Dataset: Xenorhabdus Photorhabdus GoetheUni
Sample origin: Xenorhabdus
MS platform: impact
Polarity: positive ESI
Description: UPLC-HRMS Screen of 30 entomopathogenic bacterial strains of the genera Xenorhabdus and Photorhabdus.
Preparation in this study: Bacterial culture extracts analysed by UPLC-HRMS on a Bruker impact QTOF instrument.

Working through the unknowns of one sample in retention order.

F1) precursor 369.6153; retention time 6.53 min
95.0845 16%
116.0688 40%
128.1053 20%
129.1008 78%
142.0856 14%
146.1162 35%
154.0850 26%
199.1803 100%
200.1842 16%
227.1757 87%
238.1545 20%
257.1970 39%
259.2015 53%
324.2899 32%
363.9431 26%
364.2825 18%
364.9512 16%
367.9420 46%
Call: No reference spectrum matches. No confident formula. By mass alone: 116.0688 C5H10NO2+.

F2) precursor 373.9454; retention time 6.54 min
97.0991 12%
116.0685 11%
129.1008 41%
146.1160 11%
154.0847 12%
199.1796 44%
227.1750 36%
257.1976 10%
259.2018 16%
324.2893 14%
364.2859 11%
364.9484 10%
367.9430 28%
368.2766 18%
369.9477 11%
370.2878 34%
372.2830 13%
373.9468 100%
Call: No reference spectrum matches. No confident formula. By mass alone: 116.0685 C5H10NO2+, 97.0991 C7H13+.

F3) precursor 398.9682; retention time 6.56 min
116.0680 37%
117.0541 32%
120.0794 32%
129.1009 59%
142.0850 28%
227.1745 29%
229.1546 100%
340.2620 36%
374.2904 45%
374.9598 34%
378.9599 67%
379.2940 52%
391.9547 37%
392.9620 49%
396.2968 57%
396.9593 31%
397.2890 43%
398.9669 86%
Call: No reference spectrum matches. No confident formula. Neutral losses: HF to 378.9599. By mass alone: 116.0680 C5H10NO2+.
